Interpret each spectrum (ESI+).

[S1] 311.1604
over 50%: 293.1493 [C15H21N2O4+ (H2O lost)] 311.1598 [precursor]. 5 to 20%: 84.0813 [C5H10N+] 114.0664 123.0554 [C6H7N2O+ (C9H16O4 lost)] 141.0657 [C6H9N2O2+ (C9H14O3 lost)] 251.1387 [C13H19N2O3+ (C2H4O2 lost)] 280.1652 294.1518 294.1813. up to 5%: 99.0808 [C6H11O+] 233.1283 [C13H17N2O2+ (C2H6O3 lost)] 275.1388 [C15H19N2O3+ (2 H2O lost)] 276.1707.
Best ion formula, uncertain: C15H23N2O5+. It comes off at 142 s.

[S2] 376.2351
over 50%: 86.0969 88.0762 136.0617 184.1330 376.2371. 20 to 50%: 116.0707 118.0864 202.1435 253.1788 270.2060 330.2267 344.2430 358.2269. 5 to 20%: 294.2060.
Low-mass fragments fit 136.0617 C5H6N5+, 118.0864 C5H12NO2+, 116.0707 C5H10NO2+, 88.0762 C4H10NO+, 86.0969 C5H12N+. Possible markers: 136.0617 (protonated adenine), 86.0969 (leucine or isoleucine immonium). No formula scored well. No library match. It comes off at 143 s.

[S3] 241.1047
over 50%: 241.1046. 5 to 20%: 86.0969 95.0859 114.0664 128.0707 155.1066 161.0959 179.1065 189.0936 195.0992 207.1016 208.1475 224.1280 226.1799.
Precursor loses CH2O2 to 195.0992. Low-mass fragments fit 114.0664 C4H8N3O+, 95.0859 C7H11+, 86.0969 C5H12N+. Possible markers: 86.0969 (leucine or isoleucine immonium). No formula scored well. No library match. It comes off at 138 s.

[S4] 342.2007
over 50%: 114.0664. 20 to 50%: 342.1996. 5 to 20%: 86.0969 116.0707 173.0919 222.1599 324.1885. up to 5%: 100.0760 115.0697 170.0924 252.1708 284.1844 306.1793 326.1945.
Low-mass fragments fit 173.0919 C7H13N2O3+, 116.0707 C5H10NO2+, 114.0664 C4H8N3O+, 86.0969 C5H12N+. Ranked ion formulas (unconfirmed): C16H28N3O5+ (69% of fragment height). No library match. It comes off at 139 s.

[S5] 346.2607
over 50%: 86.0969 [C5H12N+] 100.0760 [C5H10NO+] 158.1174 [C8H16NO2+ (C10H20O3 lost)] 270.2059 [C15H28NO3+ (C3H8O2 lost)] 328.2478 [C18H34NO4+ (H2O lost)]. 20 to 50%: 101.0600 [C5H9O2+] 118.0864 [C5H12NO2+] 153.1273 [C10H17O+ (C8H19NO4 lost)] 252.1954 [C15H26NO2+ (C3H10O3 lost)] 310.2374 [C18H32NO3+ (2 H2O lost)] 328.2114 329.2509. 5 to 20%: 84.0813 [C5H10N+] 271.2093.
C18H36NO5+; most likely C18H35NO5 as [M+H]+. No structure assigned. It comes off at 137 s.
Ranked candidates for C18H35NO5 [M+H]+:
- CC1CCCC(C)(O)CCCN(C)C(C)C(O)C(C)(O)COC1=O, p=0.05
- CC1CNC(C)C(O)C(C)(O)COC(=O)C(C)CCCC(C)(O)C1, p=0.03
- CCC1OC(=O)C(C)CCCC(C)(O)CCCNC(C)C(O)C1O, p=0.03
- not listed, p=0.89

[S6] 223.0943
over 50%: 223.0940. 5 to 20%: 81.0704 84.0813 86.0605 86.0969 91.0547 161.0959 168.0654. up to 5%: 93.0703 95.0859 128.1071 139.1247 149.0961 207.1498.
Low-mass fragments fit 95.0859 C7H11+, 93.0703 C7H9+, 86.0969 C5H12N+, 86.0605 C4H8NO+, 84.0813 C5H10N+, 81.0704 C6H9+. Possible markers: 86.0969 (leucine or isoleucine immonium), 84.0813 (lysine or pipecolate immonium). No formula scored well. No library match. It comes off at 139 s.

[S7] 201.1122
over 50%: 137.0960 [C9H13O+ (CH2O2 + H2O lost)] 143.0702 [C7H11O3+ (C3H6O lost)] 184.1330 201.1119 [precursor]. 20 to 50%: 119.0856 [C9H11+ (CH6O4 lost)]. 5 to 20%: 95.0859 [C7H11+ (C3H6O4 lost)] 100.0760 109.1014 [C8H13+ (C2H4O4 lost)] 125.0597 [C7H9O2+ (C3H8O2 lost)] 142.1589 147.0802 [C10H11O+ (3 H2O lost)] 156.1381 161.0807 [C7H13O4+ (C3H4 lost)] 165.0909 [C10H13O2+ (2 H2O lost)].
C10H17O4+; most likely C10H16O4 as [M+H]+. No structure assigned. It comes off at 140 s.

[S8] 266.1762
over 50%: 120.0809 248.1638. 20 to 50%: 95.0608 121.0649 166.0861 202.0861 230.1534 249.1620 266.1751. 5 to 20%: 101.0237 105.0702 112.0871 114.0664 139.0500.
Best ion formula, uncertain: C15H24NO3+. This spectrum alone may not be enough to confirm it. It comes off at 140 s.

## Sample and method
Organism listed for the study: Homo sapiens
MS platform: Q Exactive
Preparation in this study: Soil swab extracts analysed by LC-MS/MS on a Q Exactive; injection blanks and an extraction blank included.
Material: soil beneath corpse left hip
Setting: pine forest
Time: 14 days since placement
Health: post rupture
Treatment: corpse decomposition
Title: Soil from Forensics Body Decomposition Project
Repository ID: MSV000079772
